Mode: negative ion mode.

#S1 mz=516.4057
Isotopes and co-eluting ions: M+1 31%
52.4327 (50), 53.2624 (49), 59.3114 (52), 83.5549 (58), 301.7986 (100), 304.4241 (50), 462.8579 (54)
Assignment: Best ion formula, uncertain: C32H54NO4-. This scan alone may not settle the call. Much of the strong signal is not assigned to this ion. Observed at 5.8 min. Collision energy 40.

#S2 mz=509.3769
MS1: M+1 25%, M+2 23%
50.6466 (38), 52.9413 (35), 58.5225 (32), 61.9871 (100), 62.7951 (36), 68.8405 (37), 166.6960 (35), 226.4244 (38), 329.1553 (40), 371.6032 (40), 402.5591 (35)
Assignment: Ion formula C31H54ClO3-; adduct and structure open. This ion alone may not settle the call. Much of the strong signal is not assigned to this ion. Observed at 5.8 min. Collision energy 40.

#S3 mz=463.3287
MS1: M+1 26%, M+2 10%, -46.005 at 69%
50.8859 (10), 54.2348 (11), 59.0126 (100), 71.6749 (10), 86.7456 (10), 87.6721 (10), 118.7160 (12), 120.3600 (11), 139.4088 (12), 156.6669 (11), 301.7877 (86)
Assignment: Best ion formula, uncertain: C24H47O8-. This scan alone may not settle the call. Much of the strong signal is not assigned to this ion. Observed at 5.8 min. Collision energy 40.

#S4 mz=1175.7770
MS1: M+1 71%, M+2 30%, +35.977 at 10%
83.0128 (35), 107.0427 (7), 205.1593 (39, C14H21O-), 277.1806 (20, C17H25O3-), 301.8023 (17), 343.9985 (8), 954.8876 (8), 957.6127 (29, C58H85O11-), 1003.7459 (8), 1175.7737 (100, C73H107O12- precursor)
Assignment: Tentatively Antioxidant 1010, CC(C)(C)c1cc(CCC(=O)OCC(COC(=O)CCc2cc(C(C)(C)C)c(O)c(C(C)(C)C)c2)(COC(=O)CCc2cc(C(C)(C)C)c(O)c(C(C)(C)C)c2)COC(=O)CCc2cc(C(C)(C)C)c(O)c(C(C)(C)C)c2)cc(C(C)(C)C)c1O (C73H108O12, [M-H]-). Likely class: Carboxylic acids and derivatives. (p = 0.56). Observed at 5.8 min. Collision energy 40.
Ranked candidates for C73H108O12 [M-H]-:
Antioxidant 1010, CC(C)(C)c1cc(CCC(=O)OCC(COC(=O)CCc2cc(C(C)(C)C)c(O)c(C(C)(C)C)c2)(COC(=O)CCc2cc(C(C)(C)C)c(O)c(C(C)(C)C)c2)COC(=O)CCc2cc(C(C)(C)C)c(O)c(C(C)(C)C)c2)cc(C(C)(C)C)c1O: 56%
CC(OC(=O)CCc1cc(C(C)(C)C)c(O)c(C(C)(C)C)c1)C(OC(=O)CCc1cc(C(C)(C)C)c(O)c(C(C)(C)C)c1)C(COC(=O)CCc1cc(C(C)(C)C)c(O)c(C(C)(C)C)c1)OC(=O)CCc1cc(C(C)(C)C)c(O)c(C(C)(C)C)c1: 9%
CC(C)(C)c1cc(CCC(=O)OCC(C)(COC(=O)CCc2cc(C(C)(C)C)c(O)c(C(C)(C)C)c2)C(OC(=O)CCc2cc(C(C)(C)C)c(O)c(C(C)(C)C)c2)OC(=O)CCc2cc(C(C)(C)C)c(O)c(C(C)(C)C)c2)cc(C(C)(C)C)c1O: 7%
CC(C)(C)c1cc(CCC(=O)OCC(C)(C)C(OC(=O)CCc2cc(C(C)(C)C)c(O)c(C(C)(C)C)c2)(OC(=O)CCc2cc(C(C)(C)C)c(O)c(C(C)(C)C)c2)OC(=O)CCc2cc(C(C)(C)C)c(O)c(C(C)(C)C)c2)cc(C(C)(C)C)c1O: 6%
other: 22%

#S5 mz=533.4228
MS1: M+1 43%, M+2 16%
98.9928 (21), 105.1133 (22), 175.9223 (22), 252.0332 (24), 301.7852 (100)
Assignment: Ion formula C33H57O5-; adduct and structure open. This ion alone may not settle the call. Much of the strong signal is not assigned to this ion. Observed at 5.8 min. Collision energy 40.

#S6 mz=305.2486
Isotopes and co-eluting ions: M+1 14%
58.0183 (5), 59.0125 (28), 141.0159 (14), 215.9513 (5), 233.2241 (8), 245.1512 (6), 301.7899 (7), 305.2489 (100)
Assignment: Best ion formula, uncertain: C20H33O2-. Observed at 5.8 min. Collision energy 40.

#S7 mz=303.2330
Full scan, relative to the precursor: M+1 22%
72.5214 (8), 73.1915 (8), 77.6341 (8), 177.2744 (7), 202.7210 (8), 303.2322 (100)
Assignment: Best ion formula, uncertain: C20H31O2-. This scan alone may not settle the call. Observed at 5.8 min. Collision energy 40.

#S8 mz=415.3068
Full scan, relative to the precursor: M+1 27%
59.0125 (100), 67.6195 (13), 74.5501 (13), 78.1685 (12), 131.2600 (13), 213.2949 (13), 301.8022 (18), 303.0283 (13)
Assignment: Best ion formula, uncertain: C23H43O6-. Observed at 5.8 min. Collision energy 40.

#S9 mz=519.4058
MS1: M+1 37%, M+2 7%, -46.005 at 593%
129.1710 (4), 301.7674 (8), 301.8073 (9), 406.4223 (5), 473.3993 (100, C31H53O3- (CH2O2 lost))
Assignment: Best ion formula, uncertain: C32H55O5-. This scan alone may not settle the call. (p = 0.88). Observed at 5.8 min. Collision energy 40.

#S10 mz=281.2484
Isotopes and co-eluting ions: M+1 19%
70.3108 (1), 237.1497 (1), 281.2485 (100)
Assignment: Best ion formula, uncertain: C18H33O2-. This scan alone may not settle the call. Observed at 5.8 min. Collision energy 40.

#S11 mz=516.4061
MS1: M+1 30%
112.0482 (10), 301.7730 (23), 301.8138 (19), 346.0978 (11), 473.4018 (100, C31H53O3- (HNCO lost))
Assignment: Best ion formula, uncertain: C32H54NO4-. This scan alone may not settle the call. (p = 0.83). Observed at 5.8 min. Collision energy 40.

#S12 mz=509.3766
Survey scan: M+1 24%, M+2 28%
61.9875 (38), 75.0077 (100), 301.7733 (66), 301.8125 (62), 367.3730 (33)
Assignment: Ion formula C31H54ClO3-; adduct and structure open. This ion alone may not settle the call. Much of the strong signal is not assigned to this ion. Observed at 5.8 min. Collision energy 40.

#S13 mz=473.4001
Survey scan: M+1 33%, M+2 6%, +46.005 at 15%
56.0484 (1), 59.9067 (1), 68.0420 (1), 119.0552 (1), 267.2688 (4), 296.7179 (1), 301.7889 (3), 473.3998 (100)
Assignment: Ion formula C31H53O3-; adduct and structure open. Observed at 5.8 min. Collision energy 40.

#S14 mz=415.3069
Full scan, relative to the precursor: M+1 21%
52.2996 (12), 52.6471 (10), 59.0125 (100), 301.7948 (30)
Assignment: Best ion formula, uncertain: C23H43O6-. This scan alone may not settle the call. Observed at 5.9 min. Collision energy 40.

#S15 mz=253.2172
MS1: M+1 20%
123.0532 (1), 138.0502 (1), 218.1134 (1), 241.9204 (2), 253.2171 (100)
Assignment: Best ion formula, uncertain: C16H29O2-. Observed at 5.9 min. Collision energy 40.

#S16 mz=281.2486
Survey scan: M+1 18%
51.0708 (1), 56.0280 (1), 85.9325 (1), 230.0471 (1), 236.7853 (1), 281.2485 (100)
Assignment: Best ion formula, uncertain: C18H33O2-. Observed at 5.9 min. Collision energy 40.

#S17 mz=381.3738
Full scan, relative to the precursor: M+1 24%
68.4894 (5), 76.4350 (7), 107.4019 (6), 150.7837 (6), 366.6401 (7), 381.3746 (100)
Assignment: Best ion formula, uncertain: C25H49O2-. This scan alone may not settle the call. Observed at 5.9 min. Collision energy 40.

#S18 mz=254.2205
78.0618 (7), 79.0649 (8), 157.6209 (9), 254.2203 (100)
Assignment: Best ion formula, uncertain: C16H29O2-. What was isolated is the M+1 isotope of that ion. Observed at 5.9 min. Collision energy 40.

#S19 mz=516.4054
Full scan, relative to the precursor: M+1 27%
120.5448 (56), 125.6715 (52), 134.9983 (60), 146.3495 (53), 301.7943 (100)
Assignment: Best ion formula, uncertain: C32H54NO4-. This scan alone may not settle the call. Much of the strong signal is not assigned to this ion. Observed at 5.9 min. Collision energy 40.

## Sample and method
MS platform: Thermo Q Exactive HF hybrid Orbitrap
Run type: blank
Study: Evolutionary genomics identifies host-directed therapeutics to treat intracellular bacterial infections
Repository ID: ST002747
